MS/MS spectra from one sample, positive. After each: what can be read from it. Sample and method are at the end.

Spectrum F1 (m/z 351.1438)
high [>30%]: 351.1454 [C18H23O7+ precursor] / 245.0930 / 164.0707 / 319.1261 / 196.0971 / 333.1332 [C18H21O6+ (H2O lost)]. mid [10-30%]: 291.1302 / 305.1382 [C17H21O5+ (CH2O2 lost)] / 287.1000 / 333.1700 / 287.1280 [C17H19O4+ (CH2O2 + H2O lost)] / 287.1640 / 273.1121 [C16H17O4+ (C2H6O3 lost)] / 157.1010 [C12H13+] / 217.1228 [C14H17O2+] / 227.1062 [C15H15O2+] / 171.1167 [C13H15+] / 241.1225 [C16H17O2+] / 231.1012 [C14H15O3+] / 273.1470 / 259.1333 [C16H19O3+ (C2H4O4 lost)] / 315.1591 / 185.1326 [C14H17+] / 203.1068 [C13H15O2+] / 245.1176 [C15H17O3+] / 199.1114 [C14H15O+] / 145.1013 / 315.1223 [C18H19O5+ (2 H2O lost)] / 161.0958 [C11H13O+] / 305.1744 / 159.1171 [C12H15+] / 187.1116 [C13H15O+] / 259.1045 / 213.0902 [C14H13O2+] / 173.0966 [C12H13O+] / 185.0963 [C13H13O+].
-> Best ion formula, uncertain: C18H23O7+. Eluted at 6.1 min.

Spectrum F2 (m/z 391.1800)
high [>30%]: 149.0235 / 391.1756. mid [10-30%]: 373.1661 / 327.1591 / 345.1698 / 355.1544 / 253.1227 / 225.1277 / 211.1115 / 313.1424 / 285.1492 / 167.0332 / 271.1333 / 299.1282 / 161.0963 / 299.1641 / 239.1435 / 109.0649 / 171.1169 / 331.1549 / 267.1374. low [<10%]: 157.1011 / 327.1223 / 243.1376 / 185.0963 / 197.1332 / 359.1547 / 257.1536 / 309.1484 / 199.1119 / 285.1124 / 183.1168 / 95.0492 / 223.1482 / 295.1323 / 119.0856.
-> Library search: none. No confident formula. Small ions: 171.1169 C13H15+, 157.1011 C12H13+, 119.0856 C9H11+, 109.0649 C7H9O+, 95.0492 C6H7O+. Eluted at 6.2 min.

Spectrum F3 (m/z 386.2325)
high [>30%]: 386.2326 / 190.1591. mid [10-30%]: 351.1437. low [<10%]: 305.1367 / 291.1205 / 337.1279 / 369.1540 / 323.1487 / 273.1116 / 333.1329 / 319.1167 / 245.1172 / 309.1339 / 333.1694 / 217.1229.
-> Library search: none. Tentative formulas, best first: C23H32NO4+ (44% of fragment height). Eluted at 5.7 min.

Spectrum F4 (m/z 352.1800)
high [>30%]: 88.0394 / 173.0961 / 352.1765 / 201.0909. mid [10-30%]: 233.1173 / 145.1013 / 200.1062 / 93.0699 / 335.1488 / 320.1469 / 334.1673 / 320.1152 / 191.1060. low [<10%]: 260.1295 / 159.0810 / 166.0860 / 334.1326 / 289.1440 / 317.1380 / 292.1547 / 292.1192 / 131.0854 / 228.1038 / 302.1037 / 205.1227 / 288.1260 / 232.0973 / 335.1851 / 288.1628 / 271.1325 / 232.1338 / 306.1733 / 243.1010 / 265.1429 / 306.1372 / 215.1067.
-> Probably not a sample metabolite as such: calcium adduct ion, CaC17H30NO4+. Eluted at 5.9 min.

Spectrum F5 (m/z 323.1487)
high [>30%]: 323.1476 [C17H23O6+ precursor] / 305.1377 [C17H21O5+ (H2O lost)] / 305.1738 / 245.1169 [C15H17O3+ (C2H6O3 lost)] / 217.1225 [C14H17O2+] / 259.1330 [C16H19O3+ (CH2O2 + H2O lost)] / 231.1374 [C15H19O2+ (C2H4O4 lost)] / 203.1062 [C13H15O2+] / 277.1435 [C16H21O4+ (CH2O2 lost)] / 171.1172 [C13H15+] / 157.1013 [C12H13+] / 189.0911 [C12H13O2+] / 263.1276 [C15H19O4+ (C2H4O2 lost)] / 133.1012 [C10H13+] / 259.1682 / 189.1271 [C13H17O+] / 175.1113 [C12H15O+] / 159.1173 [C12H15+] / 287.1272 [C17H19O4+ (2 H2O lost)] / 119.0856 [C9H11+]. mid [10-30%]: 145.1012 / 199.1113 [C14H15O+] / 147.0806 [C10H11O+] / 227.1063 [C15H15O2+ (C2H8O4 lost)] / 187.1119 [C13H15O+] / 287.1635 / 173.0963 [C12H13O+] / 161.0962 [C11H13O+] / 185.0964 [C13H13O+] / 159.0805 [C11H11O+] / 241.1216 [C16H17O2+ (CH6O4 lost)] / 109.0648 [C7H9O+] / 201.1276 [C14H17O+] / 203.0713 [C12H11O3+] / 231.1018 [C14H15O3+ (C3H8O3 lost)] / 143.0855 [C11H11+].
-> Ion C17H23O6+, likely [M+H]+ of C17H22O6; structure open. Eluted at 6.1 min.

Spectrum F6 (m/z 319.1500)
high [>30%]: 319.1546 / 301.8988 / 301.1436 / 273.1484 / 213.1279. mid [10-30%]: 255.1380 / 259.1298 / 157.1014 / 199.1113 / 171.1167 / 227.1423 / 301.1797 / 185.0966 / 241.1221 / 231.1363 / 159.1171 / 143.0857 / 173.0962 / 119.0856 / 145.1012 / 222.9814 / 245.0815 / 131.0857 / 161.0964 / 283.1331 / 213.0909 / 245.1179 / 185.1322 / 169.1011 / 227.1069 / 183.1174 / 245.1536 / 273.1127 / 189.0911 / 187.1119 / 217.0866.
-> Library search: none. No confident formula. Losses from the precursor: C2H4O2 to 259.1298. Small ions: 169.1011 C13H13+, 159.1171 C12H15+, 157.1014 C12H13+, 143.0857 C11H11+, 131.0857 C10H11+, 119.0856 C9H11+. Eluted at 6.0 min.

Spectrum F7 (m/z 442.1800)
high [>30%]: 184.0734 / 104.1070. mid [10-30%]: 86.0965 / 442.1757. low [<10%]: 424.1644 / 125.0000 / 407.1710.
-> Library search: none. No confident formula. Small ions: 104.1070 C5H14NO+, 86.0965 C5H12N+. Commonly read as 104.1070 (choline), though other structures fit. Eluted at 6.2 min.

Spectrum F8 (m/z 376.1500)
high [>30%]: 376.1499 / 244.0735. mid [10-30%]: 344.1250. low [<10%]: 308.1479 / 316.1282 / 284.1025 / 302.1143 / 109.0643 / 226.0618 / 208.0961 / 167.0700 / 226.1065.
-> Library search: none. Tentative formulas, best first: C18H22N3O6+ (79% of fragment height). Top candidate: [M+H]+ of C18H21N3O6. Under C18H22N3O6+: fragments: 344.1250 C17H18N3O5+, 316.1282 C16H18N3O4+, 302.1143 C15H16N3O4+, 284.1025 C15H14N3O3+, 226.1065 C11H16NO4+, 226.0618 C12H8N3O2+, 208.0961 C11H14NO3+, 167.0700 C9H11O3+, 109.0643 C7H9O+. Losses from the precursor: CH4O to 344.1250, C2H4O2 to 316.1282. Eluted at 5.9 min.

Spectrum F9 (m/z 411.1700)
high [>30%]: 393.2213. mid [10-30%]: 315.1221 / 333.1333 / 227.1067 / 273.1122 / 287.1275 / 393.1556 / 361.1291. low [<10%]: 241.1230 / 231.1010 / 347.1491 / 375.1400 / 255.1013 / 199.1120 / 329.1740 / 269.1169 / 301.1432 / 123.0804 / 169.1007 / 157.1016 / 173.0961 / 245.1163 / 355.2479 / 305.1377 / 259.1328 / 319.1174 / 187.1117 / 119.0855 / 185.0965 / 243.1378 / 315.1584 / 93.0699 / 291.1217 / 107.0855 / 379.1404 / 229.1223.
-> Probably not a sample metabolite as such: calcium adduct ion, CaC16H34NO6Cl+. This scan alone may not settle the call. Eluted at 6.0 min.

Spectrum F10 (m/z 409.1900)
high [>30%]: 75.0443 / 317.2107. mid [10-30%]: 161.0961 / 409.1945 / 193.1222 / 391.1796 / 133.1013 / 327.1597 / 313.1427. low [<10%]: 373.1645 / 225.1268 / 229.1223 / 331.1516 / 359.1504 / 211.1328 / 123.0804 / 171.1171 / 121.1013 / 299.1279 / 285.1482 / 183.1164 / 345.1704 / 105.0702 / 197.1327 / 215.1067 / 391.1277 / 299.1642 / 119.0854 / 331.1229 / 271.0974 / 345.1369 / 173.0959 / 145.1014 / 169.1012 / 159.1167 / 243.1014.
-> Probably not a sample metabolite as such: calcium adduct ion, CaC17H36NO5Cl+. This scan alone may not settle the call. Eluted at 6.1 min.

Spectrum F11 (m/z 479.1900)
high [>30%]: 447.1674 / 401.1623 / 309.1485 [C20H21O3+] / 215.1072 [C14H15O2+] / 443.1674 / 447.3483 / 123.0805 [C8H11O+] / 187.1118 [C13H15O+] / 109.0646 [C7H9O+] / 107.0855 [C8H11+] / 133.1011 [C10H13+] / 355.1544 [C21H23O5+] / 337.1437 [C21H21O4+] / 415.1794 / 109.1011 [C8H13+] / 237.1278 [C17H17O+] / 281.1516 / 283.1322 [C18H19O3+] / 93.0697 [C7H9+] / 365.1391 [C22H21O5+] / 253.1220 [C17H17O2+] / 201.0908 [C13H13O2+] / 147.0806 [C10H11O+] / 159.0800 [C11H11O+] / 265.1223 [C18H17O2+] / 267.1369 / 83.0494 [C5H7O+] / 199.1114 [C14H15O+] / 135.0806 [C9H11O+] / 281.1169 [C18H17O3+] / 121.0652 [C8H9O+] / 145.1015 / 311.1292 / 161.0963 [C11H13O+] / 95.0855 [C7H11+] / 227.1073 [C15H15O2+].
-> Best ion formula, uncertain: C24H31O10+. This scan alone may not settle the call. Eluted at 6.0 min.

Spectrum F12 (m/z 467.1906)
high [>30%]: 389.1606 [C21H25O7+ (C2H6O3 lost)] / 109.0649 [C7H9O+] / 161.0956 [C11H13O+] / 343.1538 [C20H23O5+] / 449.1827 / 95.0492 [C6H7O+] / 371.1493 [C21H23O6+ (C2H8O4 lost)] / 147.0805 [C10H11O+] / 297.1121 / 403.1761 [C22H27O7+ (CH2O2 + H2O lost)] / 325.1437 [C20H21O4+] / 311.1272 / 353.1381 [C21H21O5+] / 123.0806 [C8H11O+] / 431.1687 / 447.3464 / 417.1556 [C22H25O8+ (CH6O2 lost)] / 283.1329 [C18H19O3+] / 329.1381 [C19H21O5+] / 163.0755 [C10H11O2+] / 227.1069 [C15H15O2+] / 297.1481 [C19H21O3+] / 175.0758 [C11H11O2+] / 251.1067 [C17H15O2+] / 107.0856 [C8H11+] / 121.0651 [C8H9O+] / 121.1013 [C9H13+] / 215.1076 [C14H15O2+] / 157.1015 [C12H13+] / 271.1326 [C17H19O3+] / 165.0918 [C10H13O2+] / 339.1580 / 329.1052 / 191.0700 [C11H11O3+] / 185.0961 [C13H13O+] / 93.0698 [C7H9+].
-> Ion C23H31O10+, likely [M+H]+ of C23H30O10; structure open. Eluted at 6.2 min.

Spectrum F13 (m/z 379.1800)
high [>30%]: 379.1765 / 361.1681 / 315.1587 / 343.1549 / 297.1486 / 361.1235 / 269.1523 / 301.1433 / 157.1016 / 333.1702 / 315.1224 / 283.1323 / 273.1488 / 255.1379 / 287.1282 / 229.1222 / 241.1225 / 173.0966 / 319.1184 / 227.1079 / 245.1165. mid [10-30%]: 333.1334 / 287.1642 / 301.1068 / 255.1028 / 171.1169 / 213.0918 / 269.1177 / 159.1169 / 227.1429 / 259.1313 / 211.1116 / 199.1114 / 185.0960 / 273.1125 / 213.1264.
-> Probably not a sample metabolite as such: calcium adduct ion, CaC16H34NO4Cl+. Eluted at 5.8 min.

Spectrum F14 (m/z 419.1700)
high [>30%]: 419.1682 [C22H27O8+ precursor]. mid [10-30%]: 401.1539 / 313.1423 / 355.1529 [C21H23O5+ (CH2O2 + H2O lost)] / 387.1476 / 401.1985 / 337.1428 [C21H21O4+ (CH6O4 lost)] / 355.1922 / 295.1321 [C19H19O3+] / 327.1592 [C20H23O4+ (C2H4O4 lost)] / 135.0808 [C9H11O+] / 109.0648 [C7H9O+]. low [<10%]: 281.1527 / 105.0697 [C8H9+] / 267.1383 [C18H19O2+] / 373.1653 [C21H25O6+ (CH2O2 lost)] / 169.1010 [C13H13+] / 171.1170 [C13H15+] / 189.0909 [C12H13O2+] / 173.0959 [C12H13O+] / 341.1369 / 95.0492 [C6H7O+] / 241.1226 [C16H17O2+] / 257.1173 [C16H17O3+] / 383.1464 / 383.1859 / 183.1171 [C14H15+] / 147.0801 [C10H11O+] / 341.1757 [C21H25O4+ (CH2O4 lost)] / 83.0494 [C5H7O+] / 195.1172 [C15H15+] / 81.0701 [C6H9+] / 295.1681 / 309.1475 / 253.1229 [C17H17O2+] / 297.1477 [C19H21O3+].
-> The ion is C22H27O8+. Eluted at 6.2 min.

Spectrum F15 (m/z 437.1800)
high [>30%]: 359.1478 [C20H23O6+ (C2H6O3 lost)] / 419.1682 / 341.1384 [C20H21O5+ (C2H8O4 lost)] / 373.1666 / 253.1228 [C17H17O2+] / 299.1276 [C18H19O4+] / 313.1426 [C19H21O4+] / 355.1545 [C21H23O5+ (CH6O4 lost)] / 227.1075 [C15H15O2+] / 401.1603 [C22H25O7+ (2 H2O lost)] / 345.1333 [C19H21O6+ (C3H8O3 lost)] / 285.1486 [C18H21O3+] / 267.1016 / 309.1489 [C20H21O3+] / 225.1278 [C16H17O+] / 327.1591 [C20H23O4+] / 317.1384 [C18H21O5+] / 327.1218 [C19H19O5+] / 241.1222 [C16H17O2+] / 387.1450 [C21H23O7+ (CH6O2 lost)] / 239.1067 [C16H15O2+] / 295.1318 / 377.1605 [C20H25O7+ (C2H4O2 lost)] / 211.1116 [C15H15O+] / 345.1711 / 267.1383 [C18H19O2+] / 95.0855 [C7H11+] / 107.0853 [C8H11+] / 201.0910 [C13H13O2+] / 95.0492 [C6H7O+] / 257.1180 [C16H17O3+] / 213.1274 [C15H17O+] / 157.1016 [C12H13+] / 281.1528 [C19H21O2+] / 285.1119 [C17H17O4+] / 299.1640 [C19H23O3+].
-> Ion C22H29O9+, likely [M+H]+ of C22H28O9; structure open. Likely class: Prenol lipids. Eluted at 6.2 min.
Structure candidates for C22H28O9 [M+H]+, most likely first: 19% holocanthone, CC(=O)OC1C(=O)OC2CC3C(C)=CC(=O)C(O)C3(C)C3C4(O)OCC23C1C(C)C4O; 4% CCOC(=O)C12OCC34C(CC5C(C)=C(O)C(=O)CC5(C)C3C(O)C1O)OC(=O)CC24; 77% something else

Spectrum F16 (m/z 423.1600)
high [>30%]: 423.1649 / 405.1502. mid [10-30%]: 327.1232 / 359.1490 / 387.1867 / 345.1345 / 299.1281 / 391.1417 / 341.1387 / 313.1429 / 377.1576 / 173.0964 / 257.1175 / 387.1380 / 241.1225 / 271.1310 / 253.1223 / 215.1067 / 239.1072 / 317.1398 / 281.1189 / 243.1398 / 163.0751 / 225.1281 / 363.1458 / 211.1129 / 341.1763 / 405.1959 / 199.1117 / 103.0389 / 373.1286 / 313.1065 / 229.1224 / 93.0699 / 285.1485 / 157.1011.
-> Probably not a sample metabolite as such: calcium adduct ion, CaC16H33NO7S+. Eluted at 5.8 min.

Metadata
Source given for the study: environmental samples
Mass spectrometer: Q Exactive
Preparation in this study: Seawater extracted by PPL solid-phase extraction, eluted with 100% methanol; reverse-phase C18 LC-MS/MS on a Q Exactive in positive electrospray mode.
Run details: method: C18 reverse phase, positive ESI, Q Exactive; latitude and longitude as deposited: 34.85 N, 121.55 W; extract: PPL solid-phase extraction, methanol elution; material: seawater dissolved organic matter
Project: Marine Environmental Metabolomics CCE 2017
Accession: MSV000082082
